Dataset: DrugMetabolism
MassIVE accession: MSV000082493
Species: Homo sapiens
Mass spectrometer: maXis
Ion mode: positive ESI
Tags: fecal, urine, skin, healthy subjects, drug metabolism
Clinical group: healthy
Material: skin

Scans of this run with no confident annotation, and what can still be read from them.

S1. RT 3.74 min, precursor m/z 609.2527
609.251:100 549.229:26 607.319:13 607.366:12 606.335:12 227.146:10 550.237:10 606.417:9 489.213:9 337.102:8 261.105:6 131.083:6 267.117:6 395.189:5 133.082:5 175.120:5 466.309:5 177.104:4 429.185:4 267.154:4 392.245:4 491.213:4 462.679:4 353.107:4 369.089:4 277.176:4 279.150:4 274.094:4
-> Best ion formula, uncertain: C28H42NaO13+. This scan alone may not settle the call.

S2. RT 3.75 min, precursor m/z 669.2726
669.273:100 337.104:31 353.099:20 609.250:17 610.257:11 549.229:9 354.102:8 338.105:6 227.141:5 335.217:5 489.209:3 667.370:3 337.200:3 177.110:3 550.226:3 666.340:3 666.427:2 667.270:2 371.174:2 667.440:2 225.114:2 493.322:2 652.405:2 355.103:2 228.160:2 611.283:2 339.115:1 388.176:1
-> Ranked ion formulas (unconfirmed): C32H45O15+ 0.20. Mass differences fit C2H4O2 to 609.250, C6H12O6 to 489.209.

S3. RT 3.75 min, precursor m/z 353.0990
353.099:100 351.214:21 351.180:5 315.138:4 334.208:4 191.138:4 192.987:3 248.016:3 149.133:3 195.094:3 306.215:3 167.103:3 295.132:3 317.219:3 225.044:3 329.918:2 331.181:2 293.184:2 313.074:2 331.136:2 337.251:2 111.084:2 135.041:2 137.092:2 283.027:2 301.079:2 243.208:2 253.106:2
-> Best ion formula, uncertain: C18H18NaO6+. Another ion of the same compound would help confirm this.

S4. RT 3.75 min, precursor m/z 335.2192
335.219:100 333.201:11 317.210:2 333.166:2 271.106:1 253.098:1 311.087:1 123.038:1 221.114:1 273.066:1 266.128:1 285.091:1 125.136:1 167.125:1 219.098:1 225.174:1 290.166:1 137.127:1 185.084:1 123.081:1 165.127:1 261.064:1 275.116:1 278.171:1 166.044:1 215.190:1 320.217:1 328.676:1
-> Best ion formula, uncertain: C20H31O4+. This scan alone may not settle the call.

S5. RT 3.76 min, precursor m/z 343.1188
343.117:100[C19H19O6+ (precursor)] 163.073:24[C10H11O2+] 313.070:24[C17H13O6+ (C2H6 lost)] 327.086:11[C18H15O6+ (CH4 lost)] 310.081:10 297.073:9[C17H13O5+ (C2H6O lost)] 299.086:8[C17H15O5+ (C2H4O lost)] 149.059:6[C9H9O2+] 209.057:6[C14H9O2+] 240.228:6 328.098:4 260.130:4 137.093:4 164.073:4 282.079:3 341.165:3 137.035:3 328.260:3 284.081:3 283.101:3 238.071:2 341.200:2 309.076:2[C18H13O5+ (CH6O lost)] 147.111:2 320.145:2 153.086:2 210.062:2 227.130:2
-> Likely formula C19H18O6 ([M+H]+, ion C19H19O6+).
Ranked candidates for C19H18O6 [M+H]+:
  zapotin, COc1cccc(OC)c1-c1cc(=O)c2c(OC)c(OC)ccc2o1: 5%
  COc1ccc(-c2cc(=O)c3ccc(OC)c(OC)c3o2)cc1OC: 5%
  something else: 90%

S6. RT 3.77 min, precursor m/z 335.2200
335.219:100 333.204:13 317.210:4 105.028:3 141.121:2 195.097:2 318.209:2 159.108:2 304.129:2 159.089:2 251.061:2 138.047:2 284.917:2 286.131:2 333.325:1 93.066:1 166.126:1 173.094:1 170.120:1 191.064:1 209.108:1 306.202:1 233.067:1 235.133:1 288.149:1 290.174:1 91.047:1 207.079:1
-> Best ion formula, uncertain: C20H31O4+. This scan alone may not settle the call.

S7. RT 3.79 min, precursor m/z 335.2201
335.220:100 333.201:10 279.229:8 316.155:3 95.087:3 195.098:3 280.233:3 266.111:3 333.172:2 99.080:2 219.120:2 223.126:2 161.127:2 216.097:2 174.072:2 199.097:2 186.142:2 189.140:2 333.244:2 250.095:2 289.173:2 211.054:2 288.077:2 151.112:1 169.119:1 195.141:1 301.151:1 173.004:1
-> Best ion formula, uncertain: C20H31O4+. This scan alone may not settle the call.

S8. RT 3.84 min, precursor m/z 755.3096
755.310:100[C34H52NaO17+ (precursor)] 695.288:21 635.262:9 696.280:7 321.206:6[C19H29O4+] 253.158:4[C18H21O+] 697.298:4 636.271:4 195.112:2 751.460:2 753.499:2 753.443:2 319.223:2 575.247:2 455.227:2[C23H35O9+] 429.268:2[C19H41O10+] 752.413:2 455.199:2[C24H32NaO7+] 455.140:1[C17H27O14+] 313.187:1 515.221:1[C26H36NaO9+] 577.217:1[C27H38NaO12+] 619.429:1 352.239:1 385.200:1 725.618:1 131.079:1 445.229:1[C18H37O12+]
-> Best ion formula, uncertain: C34H52NaO17+.
